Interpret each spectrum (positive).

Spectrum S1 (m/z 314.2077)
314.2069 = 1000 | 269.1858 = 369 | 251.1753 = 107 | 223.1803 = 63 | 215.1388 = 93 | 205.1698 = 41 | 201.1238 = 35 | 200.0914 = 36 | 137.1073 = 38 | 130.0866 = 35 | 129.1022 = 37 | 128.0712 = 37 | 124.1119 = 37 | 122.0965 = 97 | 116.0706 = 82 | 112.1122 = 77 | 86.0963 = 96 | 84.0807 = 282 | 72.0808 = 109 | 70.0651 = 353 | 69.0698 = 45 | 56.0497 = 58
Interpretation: Best ion formula, uncertain: C15H28N3O4+. A better scan would help confirm this. Confidence 0.88. Elutes at 3.2 min.
Peak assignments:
- 314.2069: C15H28N3O4+ precursor
- 269.1858: C14H25N2O3+ loss of CH3NO
- 251.1753: C14H23N2O2+ loss of CH5NO2
- 223.1803: C13H23N2O+ loss of C2H5NO3
- 215.1388: C10H19N2O3+ loss of C5H9NO
- 205.1698: C13H21N2+
- 201.1238: C9H17N2O3+
- 200.0914: C9H14NO4+
- 137.1073: C8H13N2+
- 130.0866: C6H12NO2+
- 129.1022: C6H13N2O+
- 128.0712: C6H10NO2+
- 124.1119: C8H14N+
- 122.0965: C8H12N+
- 116.0706: C5H10NO2+
- 112.1122: C7H14N+
- 86.0963: C5H12N+
- 84.0807: C5H10N+
- 72.0808: C4H10N+
- 70.0651: C4H8N+
- 69.0698: C5H9+
- 56.0497: C3H6N+

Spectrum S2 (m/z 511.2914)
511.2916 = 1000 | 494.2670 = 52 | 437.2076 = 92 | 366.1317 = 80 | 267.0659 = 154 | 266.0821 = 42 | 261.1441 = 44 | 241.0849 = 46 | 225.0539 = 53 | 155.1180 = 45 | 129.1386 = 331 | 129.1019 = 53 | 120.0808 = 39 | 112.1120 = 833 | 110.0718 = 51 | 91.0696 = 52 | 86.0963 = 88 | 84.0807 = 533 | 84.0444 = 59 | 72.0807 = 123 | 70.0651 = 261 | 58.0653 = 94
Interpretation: Candidate ion formulas, none certain: C28H39N4O5+ (90% of fragment height). If right, neutral C28H38N4O5, [M+H]+. If C28H39N4O5+: fragments: 437.2076 C25H29N2O5+, 261.1441 C11H21N2O5+, 241.0849 C15H13O3+, 225.0539 C14H9O3+, 155.1180 C8H15N2O+, 129.1386 C7H17N2+, 129.1019 C6H13N2O+, 120.0808 C8H10N+, 112.1120 C7H14N+, 110.0718 C5H8N3+, 86.0963 C5H12N+, 84.0807 C5H10N+, 84.0444 C4H6NO+, 72.0807 C4H10N+, 70.0651 C4H8N+, 58.0653 C3H8N+. Elutes at 3.3 min.

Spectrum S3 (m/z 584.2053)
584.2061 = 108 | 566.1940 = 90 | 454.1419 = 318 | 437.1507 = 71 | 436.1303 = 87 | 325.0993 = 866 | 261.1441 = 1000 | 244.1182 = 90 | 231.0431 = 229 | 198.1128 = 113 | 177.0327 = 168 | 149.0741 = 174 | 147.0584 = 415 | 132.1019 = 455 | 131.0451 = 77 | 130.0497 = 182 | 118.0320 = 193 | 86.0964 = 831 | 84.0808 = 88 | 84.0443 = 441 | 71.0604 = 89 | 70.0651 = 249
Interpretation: Best ion formula, uncertain: C21H38N5O10S2+. Confidence 0.59. Elutes at 3.3 min.
Peak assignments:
- 584.2061: C21H38N5O10S2+ precursor
- 566.1940: C21H36N5O9S2+ loss of H2O
- 454.1419: C15H28N5O7S2+
- 198.1128: C10H16NO3+
- 149.0741: C5H13N2OS+
- 147.0584: C5H11N2OS+
- 132.1019: C6H14NO2+
- 131.0451: C4H7N2O3+
- 130.0497: C5H8NO3+
- 118.0320: C4H8NOS+
- 86.0964: C5H12N+
- 84.0808: C5H10N+
- 84.0443: C4H6NO+
- 71.0604: C3H7N2+
- 70.0651: C4H8N+
Chance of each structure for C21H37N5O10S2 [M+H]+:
- CC(C)(CO)C(O)C(=O)NCCC(=O)NCCSSCC(NC(=O)CCC(N)C(=O)O)C(=O)NCC(=O)O (in silico) 16%
- none of these 84%

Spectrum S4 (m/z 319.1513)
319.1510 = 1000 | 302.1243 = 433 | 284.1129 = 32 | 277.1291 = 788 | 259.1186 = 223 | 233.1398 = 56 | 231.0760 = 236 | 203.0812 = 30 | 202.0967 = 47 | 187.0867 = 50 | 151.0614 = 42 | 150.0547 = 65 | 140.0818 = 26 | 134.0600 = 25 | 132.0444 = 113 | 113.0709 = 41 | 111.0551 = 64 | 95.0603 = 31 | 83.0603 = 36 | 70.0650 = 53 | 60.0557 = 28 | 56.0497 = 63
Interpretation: Best ion formula, uncertain: C14H19N6O3+. A better scan would help confirm this. Confidence 0.74. Elutes at 3.3 min.
Peak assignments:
- 319.1510: C14H19N6O3+ precursor
- 302.1243: C14H16N5O3+ loss of NH3
- 284.1129: C14H14N5O2+ loss of H2O + NH3
- 277.1291: C13H17N4O3+ loss of CH2N2
- 259.1186: C13H15N4O2+ loss of CH4N2O
- 233.1398: C12H17N4O+ loss of C2H2N2O2
- 231.0760: C12H11N2O3+ loss of C2H8N4
- 202.0967: C11H12N3O+
- 187.0867: C11H11N2O+
- 151.0614: C6H7N4O+
- 150.0547: C8H8NO2+
- 132.0444: C8H6NO+
- 113.0709: C5H9N2O+
- 111.0551: C5H7N2O+
- 83.0603: C4H7N2+
- 70.0650: C4H8N+
- 56.0497: C3H6N+

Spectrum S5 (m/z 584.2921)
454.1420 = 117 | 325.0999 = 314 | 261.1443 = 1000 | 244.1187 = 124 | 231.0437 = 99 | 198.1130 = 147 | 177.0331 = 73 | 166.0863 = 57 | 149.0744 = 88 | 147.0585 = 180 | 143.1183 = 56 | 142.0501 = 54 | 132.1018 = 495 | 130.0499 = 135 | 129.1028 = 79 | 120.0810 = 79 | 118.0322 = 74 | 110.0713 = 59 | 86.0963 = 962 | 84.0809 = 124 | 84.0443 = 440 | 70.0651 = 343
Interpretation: Low-mass fragments fit 166.0863 C9H12NO2+, 143.1183 C7H15N2O+, 142.0501 C6H8NO3+, 132.1018 C6H14NO2+, 130.0499 C5H8NO3+, 120.0810 C8H10N+, 110.0713 C5H8N3+, 86.0963 C5H12N+, 84.0809 C5H10N+, 84.0443 C4H6NO+, 70.0651 C4H8N+. Elutes at 3.3 min.

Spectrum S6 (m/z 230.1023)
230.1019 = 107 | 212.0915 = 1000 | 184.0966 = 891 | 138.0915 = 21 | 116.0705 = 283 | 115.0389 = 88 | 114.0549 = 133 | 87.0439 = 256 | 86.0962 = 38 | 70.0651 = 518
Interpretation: [M+H]+ of C10H15NO5, probably 1-(4-carboxybutanoyl)pyrrolidine-2-carboxylic acid, O=C(O)CCCC(=O)N1CCCC1C(=O)O. Likely class: Carboxylic acids and derivatives. Confidence 0.71. Elutes at 3.3 min.
Peak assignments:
- 230.1019: C10H16NO5+ precursor
- 212.0915: C10H14NO4+ loss of H2O
- 184.0966: C9H14NO3+ loss of CH2O2
- 116.0705: C5H10NO2+
- 115.0389: C5H7O3+
- 114.0549: C5H8NO2+
- 87.0439: C4H7O2+
- 70.0651: C4H8N+ pyrrolinium (proline/pyrrolidine immonium)
Chance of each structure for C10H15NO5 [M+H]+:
- 1-(4-carboxybutanoyl)pyrrolidine-2-carboxylic acid, O=C(O)CCCC(=O)N1CCCC1C(=O)O 71%
- 1-[(3R)-3-carboxybutanoyl]pyrrolidine-2-carboxylic acid, CC(CC(=O)N1CCCC1C(=O)O)C(=O)O 3%
- none of these 26%

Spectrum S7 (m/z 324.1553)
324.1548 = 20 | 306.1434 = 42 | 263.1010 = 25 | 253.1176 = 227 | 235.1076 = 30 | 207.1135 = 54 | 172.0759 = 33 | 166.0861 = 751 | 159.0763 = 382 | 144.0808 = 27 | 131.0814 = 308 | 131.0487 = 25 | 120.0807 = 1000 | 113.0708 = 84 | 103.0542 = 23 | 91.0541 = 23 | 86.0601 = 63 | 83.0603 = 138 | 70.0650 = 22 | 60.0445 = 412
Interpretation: [M+H]+ of C15H21N3O5; probably Ala-Ser-Phe, CC(N)C(=O)NC(CO)C(=O)NC(Cc1ccccc1)C(=O)O or a near isomer. Likely class: Polypeptides. Confidence 0.77. Elutes at 3.3 min.
Peak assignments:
- 324.1548: C15H22N3O5+ precursor
- 306.1434: C15H20N3O4+ loss of H2O
- 253.1176: C12H17N2O4+ loss of C3H5NO
- 207.1135: C11H15N2O2+
- 166.0861: C9H12NO2+
- 159.0763: C6H11N2O3+
- 131.0814: C5H11N2O2+
- 120.0807: C8H10N+
- 113.0708: C5H9N2O+
- 86.0601: C4H8NO+
- 83.0603: C4H7N2+
- 60.0445: C2H6NO+
Chance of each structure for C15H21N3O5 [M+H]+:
- Ala-Ser-Phe, CC(N)C(=O)NC(CO)C(=O)NC(Cc1ccccc1)C(=O)O 77%
- none of these 23%

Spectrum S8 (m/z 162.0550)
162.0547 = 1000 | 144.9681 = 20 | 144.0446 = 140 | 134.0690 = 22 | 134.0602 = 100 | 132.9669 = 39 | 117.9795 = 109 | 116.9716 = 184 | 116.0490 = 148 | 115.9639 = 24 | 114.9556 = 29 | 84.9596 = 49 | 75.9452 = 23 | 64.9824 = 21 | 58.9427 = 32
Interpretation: Ion C9H8NO2+, likely [M+H]+ of C9H7NO2; structure open. Elutes at 3.3 min.

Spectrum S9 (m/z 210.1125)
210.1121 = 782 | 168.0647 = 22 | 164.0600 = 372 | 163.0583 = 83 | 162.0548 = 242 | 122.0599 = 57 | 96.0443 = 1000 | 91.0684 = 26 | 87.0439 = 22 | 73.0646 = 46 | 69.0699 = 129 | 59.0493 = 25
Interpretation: Best ion formula, uncertain: C11H16NO3+. Confidence 0.76. Elutes at 3.4 min.
Peak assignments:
- 210.1121: C11H16NO3+ precursor
- 162.0548: C9H8NO2+ loss of C2H8O
- 122.0599: C7H8NO+ loss of C4H8O2
- 96.0443: C5H6NO+
- 73.0646: C4H9O+
- 69.0699: C5H9+
Chance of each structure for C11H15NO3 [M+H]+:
- 2-(3-hydroxypyridin-1-ium-1-yl)-4-methylpentanoate, CC(C)CC(C(=O)[O-])[n+]1cccc(O)c1 14%
- none of these 86%

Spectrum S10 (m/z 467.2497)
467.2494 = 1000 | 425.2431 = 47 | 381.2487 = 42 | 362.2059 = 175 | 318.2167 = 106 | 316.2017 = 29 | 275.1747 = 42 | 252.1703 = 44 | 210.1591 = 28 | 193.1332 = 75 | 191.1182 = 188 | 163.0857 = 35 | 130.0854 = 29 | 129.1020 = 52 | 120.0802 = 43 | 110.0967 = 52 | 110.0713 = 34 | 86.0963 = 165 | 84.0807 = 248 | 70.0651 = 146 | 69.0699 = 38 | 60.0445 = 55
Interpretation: Best ion formula, uncertain: C22H35N4O7+. Confidence 0.66. Elutes at 3.4 min.
Peak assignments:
- 467.2494: C22H35N4O7+ precursor
- 381.2487: C19H33N4O4+ loss of C3H2O3
- 362.2059: C19H28N3O4+
- 318.2167: C18H28N3O2+
- 316.2017: C18H26N3O2+
- 275.1747: C16H23N2O2+
- 252.1703: C13H22N3O2+
- 210.1591: C11H20N3O+
- 193.1332: C11H17N2O+
- 191.1182: C11H15N2O+
- 163.0857: C9H11N2O+
- 130.0854: C6H12NO2+
- 129.1020: C6H13N2O+
- 120.0802: C8H10N+
- 110.0967: C7H12N+
- 110.0713: C5H8N3+
- 86.0963: C5H12N+
- 84.0807: C5H10N+
- 70.0651: C4H8N+
- 69.0699: C5H9+
- 60.0445: C2H6NO+
Chance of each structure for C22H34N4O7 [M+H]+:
- CC(=O)NC(CCCCN=c1ccn(CCCCC(NC(C)=O)C(=O)O)c(C)c1O)C(=O)O 11%
- none of these 89%

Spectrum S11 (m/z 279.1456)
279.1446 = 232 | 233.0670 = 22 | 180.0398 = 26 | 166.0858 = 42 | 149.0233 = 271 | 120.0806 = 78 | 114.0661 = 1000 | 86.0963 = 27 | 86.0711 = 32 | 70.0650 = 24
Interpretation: [M+H]+ of C13H18N4O3; probably CN(CC(=O)NC(Cc1ccccc1)C(=O)O)C(=N)N or a near isomer. Confidence 0.71. Elutes at 3.4 min.
Peak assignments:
- 279.1446: C13H19N4O3+ precursor
- 166.0858: C9H12NO2+
- 149.0233: C8H5O3+
- 120.0806: C8H10N+
- 114.0661: C4H8N3O+
Chance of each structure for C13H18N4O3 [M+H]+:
- CN(CC(=O)NC(Cc1ccccc1)C(=O)O)C(=N)N 71%
- none of these 29%

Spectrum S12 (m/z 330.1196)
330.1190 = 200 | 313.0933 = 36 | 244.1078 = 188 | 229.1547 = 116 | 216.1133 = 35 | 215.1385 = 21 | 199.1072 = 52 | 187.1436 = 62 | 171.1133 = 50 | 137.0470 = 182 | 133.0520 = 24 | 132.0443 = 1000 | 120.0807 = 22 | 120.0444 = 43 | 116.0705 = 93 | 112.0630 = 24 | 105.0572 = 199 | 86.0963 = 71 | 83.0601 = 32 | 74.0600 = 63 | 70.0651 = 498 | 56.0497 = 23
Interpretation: Ion C15H16N5O4+, likely [M+H]+ of C15H15N5O4; structure open. Confidence 0.77. Elutes at 3.5 min.
Peak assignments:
- 330.1190: C15H16N5O4+ precursor
- 244.1078: C13H14N3O2+ loss of C2H2N2O2
- 137.0470: C7H7NO2+•
- 132.0443: C8H6NO+
- 120.0444: C7H6NO+
- 116.0705: C5H10NO2+
- 105.0572: C7H7N+•
- 74.0600: C3H8NO+
- 70.0651: C4H8N+

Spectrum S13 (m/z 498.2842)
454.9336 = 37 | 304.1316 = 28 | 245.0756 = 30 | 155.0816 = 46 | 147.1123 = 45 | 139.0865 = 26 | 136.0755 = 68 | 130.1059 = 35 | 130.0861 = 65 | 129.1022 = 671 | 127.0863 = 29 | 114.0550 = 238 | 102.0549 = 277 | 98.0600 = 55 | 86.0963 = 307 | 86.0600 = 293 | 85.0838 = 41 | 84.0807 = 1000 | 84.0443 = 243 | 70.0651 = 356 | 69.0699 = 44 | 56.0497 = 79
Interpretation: Low-mass fragments fit 136.0755 C8H10NO+, 130.0861 C6H12NO2+, 129.1022 C6H13N2O+, 114.0550 C5H8NO2+, 102.0549 C4H8NO2+, 98.0600 C5H8NO+, 86.0963 C5H12N+, 86.0600 C4H8NO+, 84.0807 C5H10N+, 84.0443 C4H6NO+, 70.0651 C4H8N+, 56.0497 C3H6N+. Elutes at 3.5 min.

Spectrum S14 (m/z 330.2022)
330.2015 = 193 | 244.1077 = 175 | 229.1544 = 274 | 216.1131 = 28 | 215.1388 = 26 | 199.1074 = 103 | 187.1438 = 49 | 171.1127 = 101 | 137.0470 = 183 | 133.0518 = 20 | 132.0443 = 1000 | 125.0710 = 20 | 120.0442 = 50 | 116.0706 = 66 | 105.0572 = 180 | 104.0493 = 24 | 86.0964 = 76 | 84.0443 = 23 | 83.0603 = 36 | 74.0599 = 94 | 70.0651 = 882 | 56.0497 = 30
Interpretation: Ion C15H28N3O5+, likely [M+H]+ of C15H27N3O5; structure open. Likely class: Carboxylic acids and derivatives. Confidence 0.95. Elutes at 3.5 min.
Peak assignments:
- 330.2015: C15H28N3O5+ precursor
- 229.1544: C11H21N2O3+
- 199.1074: C9H15N2O3+
- 187.1438: C9H19N2O2+
- 171.1127: C8H15N2O2+
- 137.0470: C7H7NO2+•
- 132.0443: C8H6NO+
- 120.0442: C7H6NO+
- 116.0706: C5H10NO2+
- 105.0572: C7H7N+•
- 86.0964: C5H12N+
- 74.0599: C3H8NO+
- 70.0651: C4H8N+
Chance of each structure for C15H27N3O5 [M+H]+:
- Thr-Leu-Pro, CC(C)CC(NC(=O)C(N)C(C)O)C(=O)N1CCCC1C(=O)O 9%
- Thr-Ile-Pro, CCC(C)C(NC(=O)C(N)C(C)O)C(=O)N1CCCC1C(=O)O 9%
- none of these 82%

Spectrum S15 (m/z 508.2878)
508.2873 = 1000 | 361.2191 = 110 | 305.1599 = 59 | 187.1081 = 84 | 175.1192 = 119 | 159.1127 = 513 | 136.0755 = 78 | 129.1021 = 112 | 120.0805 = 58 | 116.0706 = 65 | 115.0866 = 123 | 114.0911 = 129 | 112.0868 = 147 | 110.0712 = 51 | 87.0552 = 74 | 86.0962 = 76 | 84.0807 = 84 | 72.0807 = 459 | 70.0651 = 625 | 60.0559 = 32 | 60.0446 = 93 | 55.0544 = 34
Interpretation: Low-mass fragments fit 159.1127 C7H15N2O2+, 136.0755 C8H10NO+, 129.1021 C6H13N2O+, 120.0805 C8H10N+, 116.0706 C5H10NO2+, 115.0866 C5H11N2O+, 114.0911 C6H12NO+, 112.0868 C5H10N3+, 110.0712 C5H8N3+, 87.0552 C3H7N2O+, 86.0962 C5H12N+, 84.0807 C5H10N+, 72.0807 C4H10N+, 70.0651 C4H8N+, 60.0446 C2H6NO+, 55.0544 C4H7+. Elutes at 3.5 min.

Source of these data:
Sample origin: Mus musculus
Instrument: Q Exactive
Material: cecum
Extract: 70% methanol
Genotype: Baat knockout
Title: BAAT knockout mouse metabolome
